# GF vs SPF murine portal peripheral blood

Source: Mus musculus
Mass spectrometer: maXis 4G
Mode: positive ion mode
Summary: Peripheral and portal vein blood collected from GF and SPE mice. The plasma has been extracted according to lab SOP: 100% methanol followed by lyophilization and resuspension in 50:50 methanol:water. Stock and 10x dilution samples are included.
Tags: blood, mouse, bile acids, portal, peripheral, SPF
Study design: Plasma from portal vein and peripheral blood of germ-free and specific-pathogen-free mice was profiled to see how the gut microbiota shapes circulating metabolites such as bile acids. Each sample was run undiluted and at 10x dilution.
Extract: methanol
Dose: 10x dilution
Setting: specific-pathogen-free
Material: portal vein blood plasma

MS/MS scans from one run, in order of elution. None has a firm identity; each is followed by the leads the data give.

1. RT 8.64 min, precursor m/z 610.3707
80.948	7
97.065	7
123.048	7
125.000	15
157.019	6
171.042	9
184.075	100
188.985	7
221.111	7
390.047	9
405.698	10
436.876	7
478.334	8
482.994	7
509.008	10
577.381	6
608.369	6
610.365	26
Probably PC 21:1;O2, C29H56NO10P, as [M+H]+. Estimated probability 0.75.
Peaks: 97.065 C6H9O+; 125.000 C2H6O4P+; 171.042 C4H12O5P+; 184.075 C5H15NO4P+; 478.334 C24H49NO6P+

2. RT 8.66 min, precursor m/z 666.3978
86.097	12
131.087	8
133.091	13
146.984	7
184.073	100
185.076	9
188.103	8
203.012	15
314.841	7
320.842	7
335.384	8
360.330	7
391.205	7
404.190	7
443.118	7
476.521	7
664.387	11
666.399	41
Tentative composition C32H61NO11P+. This scan alone may not settle the call.

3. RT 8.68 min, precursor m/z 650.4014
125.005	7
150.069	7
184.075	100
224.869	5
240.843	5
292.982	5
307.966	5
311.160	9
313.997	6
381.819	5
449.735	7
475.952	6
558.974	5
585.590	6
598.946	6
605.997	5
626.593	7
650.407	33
Tentative composition C32H61NO10P+. Class: Glycerophospholipids. Estimated probability 0.69.
Peaks: 184.075 C5H15NO4P+; 650.407 C32H61NO10P+ precursor

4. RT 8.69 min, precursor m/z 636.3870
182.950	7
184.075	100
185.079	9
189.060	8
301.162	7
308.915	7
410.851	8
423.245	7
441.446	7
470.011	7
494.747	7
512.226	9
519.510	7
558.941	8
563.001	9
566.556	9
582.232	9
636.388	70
Tentative composition C31H59NO10P+.
Peaks: 184.075 C5H15NO4P+; 636.388 C31H59NO10P+ precursor

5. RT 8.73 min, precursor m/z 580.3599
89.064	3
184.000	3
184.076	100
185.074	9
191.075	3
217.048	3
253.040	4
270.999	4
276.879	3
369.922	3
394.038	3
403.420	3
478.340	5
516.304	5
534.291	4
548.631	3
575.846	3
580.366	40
Tentative composition C28H55NO9P+. Class: Glycerophospholipids. Estimated probability 0.81.
Peaks: 184.076 C12H10NO+; 580.366 C28H55NO9P+ precursor

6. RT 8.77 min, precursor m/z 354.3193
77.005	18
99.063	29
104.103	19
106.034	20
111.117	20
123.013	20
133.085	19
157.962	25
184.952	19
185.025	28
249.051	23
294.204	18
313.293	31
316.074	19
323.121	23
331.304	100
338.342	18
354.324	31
Unassigned.

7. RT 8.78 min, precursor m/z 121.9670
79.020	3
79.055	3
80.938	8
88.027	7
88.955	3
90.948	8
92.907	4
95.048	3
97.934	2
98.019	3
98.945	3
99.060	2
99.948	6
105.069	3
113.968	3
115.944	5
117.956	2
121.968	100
Reads as inorganic or metal-containing ion. Estimated probability 0.65.

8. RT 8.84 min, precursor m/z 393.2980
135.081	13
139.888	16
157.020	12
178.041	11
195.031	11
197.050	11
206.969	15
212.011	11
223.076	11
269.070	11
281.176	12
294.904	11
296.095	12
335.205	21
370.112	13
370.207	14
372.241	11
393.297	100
Ion formula C22H42NaO4+; adduct and structure open. This ion alone may not settle the call. Much of the strong signal is not assigned to this ion.

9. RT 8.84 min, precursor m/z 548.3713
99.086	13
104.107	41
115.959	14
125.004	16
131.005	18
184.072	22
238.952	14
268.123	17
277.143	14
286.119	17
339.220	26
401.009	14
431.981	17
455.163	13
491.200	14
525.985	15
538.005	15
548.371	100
Tentatively the lipid LPC 20:2 (C28H54NO7P, [M+H]+).

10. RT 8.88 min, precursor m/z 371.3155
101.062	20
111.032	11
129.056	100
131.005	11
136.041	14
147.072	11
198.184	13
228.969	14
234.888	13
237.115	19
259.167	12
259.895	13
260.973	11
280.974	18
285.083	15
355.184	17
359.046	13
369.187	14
Tentative composition C22H43O4+. Much of the strong signal is not assigned to this ion.

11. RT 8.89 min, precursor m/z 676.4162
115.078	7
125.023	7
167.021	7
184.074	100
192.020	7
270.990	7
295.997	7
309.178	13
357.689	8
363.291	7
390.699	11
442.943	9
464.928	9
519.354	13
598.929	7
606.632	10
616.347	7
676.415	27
Tentatively the lipid PS 28:2 (C34H62NO10P, [M+H]+). This scan alone may not settle the call. Estimated probability 0.69.
Peaks: 184.074 C5H15NO4P+; 363.291 C23H39O3+; 676.415 C34H63NO10P+ precursor

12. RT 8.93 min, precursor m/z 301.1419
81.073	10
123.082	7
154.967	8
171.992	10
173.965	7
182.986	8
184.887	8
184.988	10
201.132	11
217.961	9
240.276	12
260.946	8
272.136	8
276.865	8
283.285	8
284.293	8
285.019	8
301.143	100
Tentative composition C16H22NaO4+. This scan alone may not settle the call.

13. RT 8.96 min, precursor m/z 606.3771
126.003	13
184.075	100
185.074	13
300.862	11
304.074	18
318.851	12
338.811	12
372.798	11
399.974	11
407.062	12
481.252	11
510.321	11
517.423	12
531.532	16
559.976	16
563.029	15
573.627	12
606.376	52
Tentative composition C30H57NO9P+.

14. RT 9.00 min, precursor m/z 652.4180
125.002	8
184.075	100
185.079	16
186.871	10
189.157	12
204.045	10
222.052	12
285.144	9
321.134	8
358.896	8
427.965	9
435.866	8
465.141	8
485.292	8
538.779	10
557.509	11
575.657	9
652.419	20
Tentative composition C32H63NO10P+. Class: Glycerophospholipids. Estimated probability 0.71.
Peaks: 184.075 C5H15NO4P+; 485.292 C22H46O9P+; 652.419 C32H63NO10P+ precursor

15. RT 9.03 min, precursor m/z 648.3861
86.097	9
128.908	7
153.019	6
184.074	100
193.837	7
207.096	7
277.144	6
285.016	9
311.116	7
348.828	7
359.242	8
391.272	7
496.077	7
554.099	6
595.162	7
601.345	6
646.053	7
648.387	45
Tentative composition C32H59NO10P+. Class: Glycerophospholipids. Estimated probability 0.79.
Peaks: 86.097 C5H12N+; 153.019 C7H5O4+; 184.074 C5H15NO4P+; 277.144 C16H21O4+; 285.016 C11H10O7P+; 311.116 C15H19O7+; 391.272 C20H39O7+; 648.387 C32H59NO10P+ precursor

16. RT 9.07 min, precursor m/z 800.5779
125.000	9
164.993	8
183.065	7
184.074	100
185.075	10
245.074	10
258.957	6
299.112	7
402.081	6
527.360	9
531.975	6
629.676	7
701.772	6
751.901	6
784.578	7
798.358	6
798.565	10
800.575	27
Probably PC 36:3;O, C44H82NO9P, as [M+H]+. Estimated probability 0.75.
Peaks: 125.000 C2H6O4P+; 183.065 C9H11O4+; 184.074 C5H15NO4P+; 800.575 C44H83NO9P+ precursor

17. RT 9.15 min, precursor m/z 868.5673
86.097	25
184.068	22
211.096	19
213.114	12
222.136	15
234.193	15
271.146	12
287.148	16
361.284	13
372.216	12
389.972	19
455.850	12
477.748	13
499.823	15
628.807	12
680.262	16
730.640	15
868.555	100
Tentative composition C45H84NNaO11P+. This ion alone may not settle the call.

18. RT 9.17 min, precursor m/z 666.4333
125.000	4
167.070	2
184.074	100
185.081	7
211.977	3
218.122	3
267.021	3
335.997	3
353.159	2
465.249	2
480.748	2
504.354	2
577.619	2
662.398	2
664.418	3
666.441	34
Probably PC 25:1;O2, C33H64NO10P, as [M+H]+. Estimated probability 0.77.
Peaks: 184.074 C5H15NO4P+; 185.081 C9H13O4+; 666.441 C33H65NO10P+ precursor

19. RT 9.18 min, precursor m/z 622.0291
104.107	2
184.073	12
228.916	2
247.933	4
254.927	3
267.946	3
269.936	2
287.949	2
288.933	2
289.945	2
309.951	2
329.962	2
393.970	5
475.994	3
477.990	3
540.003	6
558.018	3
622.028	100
Mass differences fit CH2O2 + H2O to 558.018.

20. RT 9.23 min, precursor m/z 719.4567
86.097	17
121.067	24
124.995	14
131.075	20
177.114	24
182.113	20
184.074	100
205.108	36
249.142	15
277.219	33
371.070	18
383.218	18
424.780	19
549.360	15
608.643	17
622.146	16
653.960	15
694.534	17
Not annotated.

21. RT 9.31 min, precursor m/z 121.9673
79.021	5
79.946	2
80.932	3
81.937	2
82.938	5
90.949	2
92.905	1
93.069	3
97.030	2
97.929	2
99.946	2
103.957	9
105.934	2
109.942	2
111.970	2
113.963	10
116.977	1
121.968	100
Reads as inorganic or metal-containing ion. Estimated probability 0.65.

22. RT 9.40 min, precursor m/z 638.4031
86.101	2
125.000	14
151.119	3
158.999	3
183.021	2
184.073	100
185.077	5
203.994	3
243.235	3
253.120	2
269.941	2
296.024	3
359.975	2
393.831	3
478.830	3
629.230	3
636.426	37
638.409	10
Tentatively the lipid PC 23:1;O2 (C31H60NO10P, [M+H]+). Estimated probability 0.81.
Peaks: 125.000 C2H6O4P+; 184.073 C5H15NO4P+; 638.409 C31H61NO10P+ precursor

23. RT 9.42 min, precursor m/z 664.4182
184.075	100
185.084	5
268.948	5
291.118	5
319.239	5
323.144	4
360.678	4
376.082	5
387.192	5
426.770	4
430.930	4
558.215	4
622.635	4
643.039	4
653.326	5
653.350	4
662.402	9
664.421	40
Tentative composition C33H63NO10P+. Estimated probability 0.58.
Peaks: 184.075 C5H15NO4P+; 291.118 C23H15+; 323.144 C24H19O+; 664.421 C33H63NO10P+ precursor

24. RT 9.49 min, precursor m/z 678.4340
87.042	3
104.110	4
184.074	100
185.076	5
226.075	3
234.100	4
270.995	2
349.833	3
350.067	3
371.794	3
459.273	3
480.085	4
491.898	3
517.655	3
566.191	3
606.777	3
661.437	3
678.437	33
Tentatively the lipid PS 28:1 (C34H64NO10P, [M+H]+). Estimated probability 0.58.
Peaks: 184.074 C5H15NO4P+; 678.437 C34H65NO10P+ precursor

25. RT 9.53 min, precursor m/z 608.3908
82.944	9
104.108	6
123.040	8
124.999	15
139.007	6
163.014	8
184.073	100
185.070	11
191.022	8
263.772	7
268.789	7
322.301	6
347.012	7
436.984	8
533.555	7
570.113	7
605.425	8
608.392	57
Tentative composition C30H59NO9P+. This scan alone may not settle the call.
